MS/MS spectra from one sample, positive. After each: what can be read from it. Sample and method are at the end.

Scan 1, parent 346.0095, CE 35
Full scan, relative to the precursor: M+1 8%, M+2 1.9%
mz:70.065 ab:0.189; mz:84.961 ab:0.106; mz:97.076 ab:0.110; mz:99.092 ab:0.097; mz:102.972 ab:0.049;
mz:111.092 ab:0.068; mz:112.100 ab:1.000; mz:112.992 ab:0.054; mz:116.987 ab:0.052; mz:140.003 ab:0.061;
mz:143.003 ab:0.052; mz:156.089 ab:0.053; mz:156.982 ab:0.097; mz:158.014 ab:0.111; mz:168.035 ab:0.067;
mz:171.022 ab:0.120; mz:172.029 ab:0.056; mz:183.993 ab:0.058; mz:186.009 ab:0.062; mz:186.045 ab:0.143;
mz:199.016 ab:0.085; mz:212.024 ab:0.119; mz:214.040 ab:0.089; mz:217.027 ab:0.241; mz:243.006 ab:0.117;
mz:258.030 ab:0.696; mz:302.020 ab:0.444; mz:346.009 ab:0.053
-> Likely iron adduct ion: FeC10H14N2O8+. Confidence 0.83. Retention 4.5 min.

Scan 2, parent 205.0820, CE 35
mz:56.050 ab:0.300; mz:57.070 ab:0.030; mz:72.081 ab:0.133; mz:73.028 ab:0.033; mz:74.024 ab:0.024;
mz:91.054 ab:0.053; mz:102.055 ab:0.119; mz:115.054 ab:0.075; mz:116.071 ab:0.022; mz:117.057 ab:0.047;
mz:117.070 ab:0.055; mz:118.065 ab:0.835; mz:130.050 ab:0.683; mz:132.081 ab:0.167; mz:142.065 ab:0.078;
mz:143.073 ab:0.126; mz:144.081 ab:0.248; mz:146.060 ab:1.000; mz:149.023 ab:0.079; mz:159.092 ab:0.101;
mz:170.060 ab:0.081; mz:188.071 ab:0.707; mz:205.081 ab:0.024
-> Losses from the precursor: C2H5NO2 to 130.050. Ion C7H13N2O5+, likely [M+H]+ of C7H12N2O5; structure open. Some main peaks are unassigned, so the spectrum may be mixed. The spectrum may be mixed. Retention 4.5 min.

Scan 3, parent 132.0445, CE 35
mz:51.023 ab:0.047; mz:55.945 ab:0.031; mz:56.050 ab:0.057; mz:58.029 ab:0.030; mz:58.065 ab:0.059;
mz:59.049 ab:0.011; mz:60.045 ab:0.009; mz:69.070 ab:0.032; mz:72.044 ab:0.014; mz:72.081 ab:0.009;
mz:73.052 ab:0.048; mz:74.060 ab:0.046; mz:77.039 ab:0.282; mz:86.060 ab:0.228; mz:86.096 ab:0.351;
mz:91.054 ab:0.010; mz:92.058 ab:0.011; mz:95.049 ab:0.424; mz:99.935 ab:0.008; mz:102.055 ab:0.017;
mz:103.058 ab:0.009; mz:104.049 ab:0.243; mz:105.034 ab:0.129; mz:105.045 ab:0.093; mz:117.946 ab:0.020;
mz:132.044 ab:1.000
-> Losses from the precursor: HCN to 105.034, CO to 104.049. Tentative composition C8H6NO+. This spectrum alone may not be enough to confirm it. The spectrum may be mixed. Retention 4.6 min.

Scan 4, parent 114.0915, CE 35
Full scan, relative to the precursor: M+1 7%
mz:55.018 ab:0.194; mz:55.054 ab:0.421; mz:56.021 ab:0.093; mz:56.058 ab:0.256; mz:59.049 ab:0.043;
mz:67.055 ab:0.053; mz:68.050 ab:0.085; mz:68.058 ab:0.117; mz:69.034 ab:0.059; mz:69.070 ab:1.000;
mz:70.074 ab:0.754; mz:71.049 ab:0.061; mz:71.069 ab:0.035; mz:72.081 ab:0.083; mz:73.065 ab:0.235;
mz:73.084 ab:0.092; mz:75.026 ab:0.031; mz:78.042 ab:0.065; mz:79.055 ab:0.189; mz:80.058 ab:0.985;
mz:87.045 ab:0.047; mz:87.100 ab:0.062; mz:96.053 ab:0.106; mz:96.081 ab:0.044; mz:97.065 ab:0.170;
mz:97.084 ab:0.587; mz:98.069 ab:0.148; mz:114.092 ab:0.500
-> Losses from the precursor: NH3 to 97.065, H2O + NH3 to 79.055, CH3NO to 69.070, C3H9N to 55.018. Peaks explained: 73.065 C4H9O+, 69.070 C5H9+, 55.054 C4H7+, 55.018 C3H3O+. Composition C6H12NO+; not identified further. Some main peaks are unassigned, so the spectrum may be mixed. Retention 4.7 min.

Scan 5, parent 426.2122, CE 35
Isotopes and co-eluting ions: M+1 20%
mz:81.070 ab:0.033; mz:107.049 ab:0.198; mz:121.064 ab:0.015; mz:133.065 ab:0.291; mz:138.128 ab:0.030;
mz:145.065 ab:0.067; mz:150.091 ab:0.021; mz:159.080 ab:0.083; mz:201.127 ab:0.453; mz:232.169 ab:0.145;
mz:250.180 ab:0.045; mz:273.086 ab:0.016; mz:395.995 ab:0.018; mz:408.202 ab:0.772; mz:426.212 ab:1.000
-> Losses from the precursor: H2O to 408.202. Main product ions: 408.202 C21H30NO7+, 232.169 C15H22NO+, 201.127 C14H17O+, 159.080 C11H11O+, 133.065 C9H9O+, 107.049 C7H7O+. [M+H]+ of C21H31NO8; a weak lead is CNCC(c1ccc(OC2OC(C(=O)O)C(O)C(O)C2O)cc1)C1(O)CCCCC1 or something close to it. Class: Organooxygen compounds. Confidence 0.61. Retention 4.8 min.
Structure candidates for C21H31NO8 [M+H]+, most likely first: CNCC(c1ccc(OC2OC(C(=O)O)C(O)C(O)C2O)cc1)C1(O)CCCCC1 (0.61); O-Desmethyltramadol glucuronide, CN(C)CC1CCCCC1(O)c1cccc(OC2OC(C(=O)O)C(O)C(O)C2O)c1 (0.04); not listed (0.35)

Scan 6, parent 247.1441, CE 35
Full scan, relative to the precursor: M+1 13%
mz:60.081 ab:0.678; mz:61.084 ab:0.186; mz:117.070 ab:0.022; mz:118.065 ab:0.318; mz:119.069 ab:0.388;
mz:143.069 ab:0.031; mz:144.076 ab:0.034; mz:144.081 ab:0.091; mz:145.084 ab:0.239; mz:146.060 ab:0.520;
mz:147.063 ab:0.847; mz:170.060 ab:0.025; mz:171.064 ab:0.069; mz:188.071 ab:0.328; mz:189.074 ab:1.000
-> Losses from the precursor: C3H9N to 188.071. Peaks explained: 146.060 C9H8NO+, 60.081 C3H10N+. Composition C14H19N2O2+; not identified further. Some main peaks are unassigned, so the spectrum may be mixed. Retention 4.9 min.

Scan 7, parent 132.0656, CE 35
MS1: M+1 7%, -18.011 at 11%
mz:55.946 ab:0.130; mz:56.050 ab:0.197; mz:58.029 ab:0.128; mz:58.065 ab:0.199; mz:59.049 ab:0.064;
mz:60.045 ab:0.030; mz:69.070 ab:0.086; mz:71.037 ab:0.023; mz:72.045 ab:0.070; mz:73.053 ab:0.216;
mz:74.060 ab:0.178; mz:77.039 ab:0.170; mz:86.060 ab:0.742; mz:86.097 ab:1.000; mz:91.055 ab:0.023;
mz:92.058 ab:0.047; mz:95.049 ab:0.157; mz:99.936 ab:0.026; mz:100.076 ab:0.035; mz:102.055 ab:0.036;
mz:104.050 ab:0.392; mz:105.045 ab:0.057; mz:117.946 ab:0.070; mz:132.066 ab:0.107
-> Losses from the precursor: CH2O2 to 86.060, C2H2O3 to 58.065. Composition C5H10NO3+; not identified further. May be an in-source fragment. Retention 4.9 min.

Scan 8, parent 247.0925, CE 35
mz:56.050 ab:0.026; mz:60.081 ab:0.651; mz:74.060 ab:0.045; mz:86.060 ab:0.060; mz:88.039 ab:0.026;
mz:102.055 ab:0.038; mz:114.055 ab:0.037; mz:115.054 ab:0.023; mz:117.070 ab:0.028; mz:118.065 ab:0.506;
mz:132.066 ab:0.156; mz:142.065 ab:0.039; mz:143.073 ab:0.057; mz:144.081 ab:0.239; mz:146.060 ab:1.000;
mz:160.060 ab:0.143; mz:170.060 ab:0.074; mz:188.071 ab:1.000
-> Composition C9H15N2O6+; not identified further. This scan alone may not settle the call. Some main peaks are unassigned, so the spectrum may be mixed. The spectrum may be mixed. Retention 4.9 min.

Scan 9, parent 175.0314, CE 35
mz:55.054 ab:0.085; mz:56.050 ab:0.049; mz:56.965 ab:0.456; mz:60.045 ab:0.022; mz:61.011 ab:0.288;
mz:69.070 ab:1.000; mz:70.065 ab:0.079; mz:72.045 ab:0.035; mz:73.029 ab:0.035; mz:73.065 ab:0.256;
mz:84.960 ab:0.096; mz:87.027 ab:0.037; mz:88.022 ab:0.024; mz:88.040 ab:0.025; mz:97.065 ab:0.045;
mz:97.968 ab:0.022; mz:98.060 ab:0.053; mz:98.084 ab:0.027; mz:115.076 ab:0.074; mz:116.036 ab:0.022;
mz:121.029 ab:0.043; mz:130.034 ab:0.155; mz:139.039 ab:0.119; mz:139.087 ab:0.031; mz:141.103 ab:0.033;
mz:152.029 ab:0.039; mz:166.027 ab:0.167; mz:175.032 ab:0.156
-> By mass alone: 98.060 C5H8NO+. Formula: undetermined. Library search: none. The spectrum may be mixed. Retention 5.1 min.

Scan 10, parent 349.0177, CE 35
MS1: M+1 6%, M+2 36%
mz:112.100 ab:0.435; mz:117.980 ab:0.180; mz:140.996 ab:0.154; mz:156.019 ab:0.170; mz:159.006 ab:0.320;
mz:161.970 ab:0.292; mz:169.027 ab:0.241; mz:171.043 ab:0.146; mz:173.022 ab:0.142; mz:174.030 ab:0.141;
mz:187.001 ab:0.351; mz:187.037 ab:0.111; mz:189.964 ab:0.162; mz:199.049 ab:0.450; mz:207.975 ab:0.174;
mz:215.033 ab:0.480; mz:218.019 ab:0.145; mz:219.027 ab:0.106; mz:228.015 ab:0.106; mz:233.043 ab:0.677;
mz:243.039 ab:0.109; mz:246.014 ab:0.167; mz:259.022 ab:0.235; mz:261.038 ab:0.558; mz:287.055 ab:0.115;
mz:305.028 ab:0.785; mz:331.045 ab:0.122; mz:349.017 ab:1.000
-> Losses from the precursor: CO2 to 305.028. Formula: undetermined. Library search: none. Retention 5.1 min.

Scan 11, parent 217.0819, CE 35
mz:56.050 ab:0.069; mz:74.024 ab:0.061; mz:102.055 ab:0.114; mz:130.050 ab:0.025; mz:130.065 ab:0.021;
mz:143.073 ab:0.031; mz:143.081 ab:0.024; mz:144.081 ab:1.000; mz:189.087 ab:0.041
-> Composition C8H13N2O5+; not identified further. This ion alone may not settle the call. Some main peaks are unassigned, so the spectrum may be mixed. The spectrum may be mixed. Retention 5.1 min.

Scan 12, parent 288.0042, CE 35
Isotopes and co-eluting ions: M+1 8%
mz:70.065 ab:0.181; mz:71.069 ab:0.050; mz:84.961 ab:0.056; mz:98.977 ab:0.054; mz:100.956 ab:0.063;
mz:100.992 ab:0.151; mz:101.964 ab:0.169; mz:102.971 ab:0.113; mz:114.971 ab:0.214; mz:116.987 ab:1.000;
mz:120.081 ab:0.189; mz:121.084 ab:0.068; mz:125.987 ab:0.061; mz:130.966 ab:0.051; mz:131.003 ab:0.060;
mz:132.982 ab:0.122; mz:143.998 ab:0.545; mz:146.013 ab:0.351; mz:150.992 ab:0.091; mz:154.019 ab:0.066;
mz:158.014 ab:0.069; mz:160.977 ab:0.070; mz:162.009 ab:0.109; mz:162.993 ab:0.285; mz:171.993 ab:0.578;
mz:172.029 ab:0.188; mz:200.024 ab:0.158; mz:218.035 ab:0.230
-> By mass alone: 70.065 C4H8N+. Tentative formulas, best first: C6H12NO8P2+ (score 0.09, explains 68%). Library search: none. Retention 5.2 min.

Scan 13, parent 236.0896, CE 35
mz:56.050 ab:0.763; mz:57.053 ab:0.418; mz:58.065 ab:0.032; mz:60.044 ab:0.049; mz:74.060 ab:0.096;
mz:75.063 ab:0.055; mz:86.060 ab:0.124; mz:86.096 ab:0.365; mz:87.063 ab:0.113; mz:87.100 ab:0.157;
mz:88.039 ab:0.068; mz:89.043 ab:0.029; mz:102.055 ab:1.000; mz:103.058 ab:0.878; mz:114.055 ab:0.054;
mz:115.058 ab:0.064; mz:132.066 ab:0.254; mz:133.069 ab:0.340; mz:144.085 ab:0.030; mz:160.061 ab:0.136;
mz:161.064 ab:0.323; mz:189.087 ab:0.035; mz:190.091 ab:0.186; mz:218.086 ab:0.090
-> By mass alone: 102.055 C4H8NO2+, 86.096 C5H12N+, 56.050 C3H6N+. Formula: undetermined. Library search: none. The spectrum may be mixed. Retention 5.2 min.

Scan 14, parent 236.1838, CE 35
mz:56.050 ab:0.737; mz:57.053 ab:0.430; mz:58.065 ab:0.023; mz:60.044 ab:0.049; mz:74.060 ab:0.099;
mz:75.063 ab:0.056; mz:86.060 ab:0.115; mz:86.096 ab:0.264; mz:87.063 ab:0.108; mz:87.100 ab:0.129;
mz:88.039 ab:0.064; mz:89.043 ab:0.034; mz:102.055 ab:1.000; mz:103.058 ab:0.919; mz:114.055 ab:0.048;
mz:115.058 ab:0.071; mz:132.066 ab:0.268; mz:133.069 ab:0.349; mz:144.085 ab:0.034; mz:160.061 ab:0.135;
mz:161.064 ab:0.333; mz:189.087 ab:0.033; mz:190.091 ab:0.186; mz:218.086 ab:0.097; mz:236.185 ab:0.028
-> By mass alone: 86.096 C5H12N+, 74.060 C3H8NO+. Formula: undetermined. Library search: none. The spectrum may be mixed. Retention 5.2 min.

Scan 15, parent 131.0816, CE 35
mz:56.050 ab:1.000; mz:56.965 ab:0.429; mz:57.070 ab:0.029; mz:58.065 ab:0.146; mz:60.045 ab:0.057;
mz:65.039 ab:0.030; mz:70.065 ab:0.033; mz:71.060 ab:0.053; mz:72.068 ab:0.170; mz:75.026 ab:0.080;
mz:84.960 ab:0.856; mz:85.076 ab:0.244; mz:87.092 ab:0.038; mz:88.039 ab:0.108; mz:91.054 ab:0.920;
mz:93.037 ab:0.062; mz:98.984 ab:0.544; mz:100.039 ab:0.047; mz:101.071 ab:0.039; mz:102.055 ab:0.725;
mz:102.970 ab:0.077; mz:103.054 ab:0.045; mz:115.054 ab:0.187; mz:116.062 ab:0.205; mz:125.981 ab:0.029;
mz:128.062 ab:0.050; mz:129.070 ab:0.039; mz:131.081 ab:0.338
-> Losses from the precursor: C2H5NO2 to 56.050. Ion C5H11N2O2+, likely [M+H]+ of C5H10N2O2; structure open. Some main peaks are unassigned, so the spectrum may be mixed. The spectrum may be mixed. Retention 5.2 min.

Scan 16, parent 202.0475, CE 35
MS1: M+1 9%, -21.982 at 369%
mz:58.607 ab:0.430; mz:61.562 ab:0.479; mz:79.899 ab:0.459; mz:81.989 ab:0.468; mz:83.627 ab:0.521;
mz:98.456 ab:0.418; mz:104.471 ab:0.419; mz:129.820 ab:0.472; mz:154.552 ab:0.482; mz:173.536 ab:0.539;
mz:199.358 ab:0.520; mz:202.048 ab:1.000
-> Composition C9H9NNaO3+; not identified further. This ion alone may not settle the call. Some main peaks are unassigned, so the spectrum may be mixed. Retention 5.3 min.

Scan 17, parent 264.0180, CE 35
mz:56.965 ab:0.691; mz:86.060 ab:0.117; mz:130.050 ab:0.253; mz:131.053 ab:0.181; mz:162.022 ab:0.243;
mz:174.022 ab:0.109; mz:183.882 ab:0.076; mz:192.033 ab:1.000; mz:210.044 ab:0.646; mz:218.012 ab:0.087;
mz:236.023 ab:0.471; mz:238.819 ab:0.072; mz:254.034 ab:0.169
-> Likely calcium adduct ion: CaC10H10NO5+. Confidence 0.86. Retention 5.3 min.

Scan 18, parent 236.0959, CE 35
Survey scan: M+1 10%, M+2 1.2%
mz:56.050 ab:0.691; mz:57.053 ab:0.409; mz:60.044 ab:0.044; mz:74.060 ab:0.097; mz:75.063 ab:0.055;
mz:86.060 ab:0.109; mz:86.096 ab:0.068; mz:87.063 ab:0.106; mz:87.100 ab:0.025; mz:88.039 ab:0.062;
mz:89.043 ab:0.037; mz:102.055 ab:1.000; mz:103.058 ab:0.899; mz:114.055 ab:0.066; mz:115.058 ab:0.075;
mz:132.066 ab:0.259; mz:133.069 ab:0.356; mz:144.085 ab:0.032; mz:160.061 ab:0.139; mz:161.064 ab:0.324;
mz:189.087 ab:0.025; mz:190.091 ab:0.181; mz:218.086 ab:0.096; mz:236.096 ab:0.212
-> Losses from the precursor: CH2O2 to 190.091, C2H5NO2 to 161.064. Composition C8H15N2O6+; not identified further. The selected precursor is its M+1 isotope peak. Retention 5.3 min.

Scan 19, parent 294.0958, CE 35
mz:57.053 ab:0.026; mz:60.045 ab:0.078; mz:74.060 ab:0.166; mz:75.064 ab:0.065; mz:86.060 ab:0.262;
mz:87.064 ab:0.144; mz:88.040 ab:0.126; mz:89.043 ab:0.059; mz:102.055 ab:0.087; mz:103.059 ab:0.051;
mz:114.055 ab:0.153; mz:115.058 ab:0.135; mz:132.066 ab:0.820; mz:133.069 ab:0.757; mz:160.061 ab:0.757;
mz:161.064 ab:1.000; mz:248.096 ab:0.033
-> By mass alone: 160.061 C6H10NO4+, 132.066 C5H10NO3+, 86.060 C4H8NO+. Formula: undetermined. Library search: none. The spectrum may be mixed. Retention 5.3 min.

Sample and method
Mass spectrometer: Thermo Orbitrap ID-X tribrid
Study design: Plasma metabolomics of adult COVID-19 patients to find metabolite changes linked to disease severity (non-severe outpatients versus severe hospitalized patients).
Run type: pooled QC
Sample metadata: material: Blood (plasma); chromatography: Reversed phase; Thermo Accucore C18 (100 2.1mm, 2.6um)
Study: Metabolomics of COVID patients
Accession: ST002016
